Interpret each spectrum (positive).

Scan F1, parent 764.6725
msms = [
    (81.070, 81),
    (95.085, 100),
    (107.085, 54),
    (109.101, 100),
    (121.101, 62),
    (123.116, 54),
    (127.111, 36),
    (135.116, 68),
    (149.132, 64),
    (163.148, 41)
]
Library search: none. Formula: undetermined. Small ions: 163.148 C12H19+, 149.132 C11H17+, 135.116 C10H15+, 127.111 C8H15O+, 123.116 C9H15+, 109.101 C8H13+, 107.085 C8H11+, 95.085 C7H11+, 81.070 C6H9+. Eluted at 8.1 min.

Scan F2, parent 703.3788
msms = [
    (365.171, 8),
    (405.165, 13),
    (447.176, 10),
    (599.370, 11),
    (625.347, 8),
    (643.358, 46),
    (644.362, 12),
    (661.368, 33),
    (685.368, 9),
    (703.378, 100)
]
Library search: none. Formula: undetermined. Losses from the precursor: H2O to 685.368, C2H2O to 661.368, C2H4O2 to 643.358. Eluted at 7.9 min.

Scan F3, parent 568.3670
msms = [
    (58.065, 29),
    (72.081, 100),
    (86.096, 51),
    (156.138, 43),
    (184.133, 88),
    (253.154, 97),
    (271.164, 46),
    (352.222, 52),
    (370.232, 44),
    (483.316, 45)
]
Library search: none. Formula: undetermined. Small ions: 156.138 C9H18NO+, 86.096 C5H12N+, 72.081 C4H10N+, 58.065 C3H8N+. Eluted at 8.0 min.

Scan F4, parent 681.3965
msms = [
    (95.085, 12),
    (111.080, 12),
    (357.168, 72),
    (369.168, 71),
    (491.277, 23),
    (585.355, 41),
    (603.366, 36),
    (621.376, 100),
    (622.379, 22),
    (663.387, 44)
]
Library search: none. Formula: undetermined. Losses from the precursor: H2O to 663.387, C2H4O2 to 621.376. Small ions: 111.080 C7H11O+, 95.085 C7H11+. Eluted at 7.9 min.

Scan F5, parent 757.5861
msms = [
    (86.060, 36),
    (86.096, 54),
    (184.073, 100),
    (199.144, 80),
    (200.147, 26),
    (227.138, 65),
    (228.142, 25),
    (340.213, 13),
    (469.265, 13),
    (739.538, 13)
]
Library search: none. Formula: undetermined. Small ions: 86.096 C5H12N+, 86.060 C4H8NO+. Eluted at 8.1 min.

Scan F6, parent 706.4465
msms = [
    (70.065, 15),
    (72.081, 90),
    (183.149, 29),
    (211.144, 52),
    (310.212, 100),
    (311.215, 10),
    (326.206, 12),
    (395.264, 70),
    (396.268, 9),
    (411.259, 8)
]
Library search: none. Formula: undetermined. Small ions: 72.081 C4H10N+, 70.065 C4H8N+. Eluted at 7.7 min.

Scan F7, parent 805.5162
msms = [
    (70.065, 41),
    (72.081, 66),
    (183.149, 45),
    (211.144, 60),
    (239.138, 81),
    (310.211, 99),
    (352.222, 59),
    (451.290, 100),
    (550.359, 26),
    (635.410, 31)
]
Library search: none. Formula: undetermined. Small ions: 72.081 C4H10N+, 70.065 C4H8N+. Eluted at 7.7 min.

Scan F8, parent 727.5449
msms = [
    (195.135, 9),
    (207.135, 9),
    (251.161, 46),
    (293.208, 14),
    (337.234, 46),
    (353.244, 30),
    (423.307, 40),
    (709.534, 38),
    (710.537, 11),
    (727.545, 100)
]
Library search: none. Tentative formulas, best first: C43H76NaO7+ 0.17. Losses from the precursor: H2O to 709.534. Eluted at 7.9 min.

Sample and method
Organism: Alternaria
Mass spectrometer: Q Exactive
Time: 3 weeks
Extract: ethyl acetate
Method: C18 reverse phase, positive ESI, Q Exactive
Material: fungal culture extract
Study: Chemical and Genetic Fungal Diversity
MassIVE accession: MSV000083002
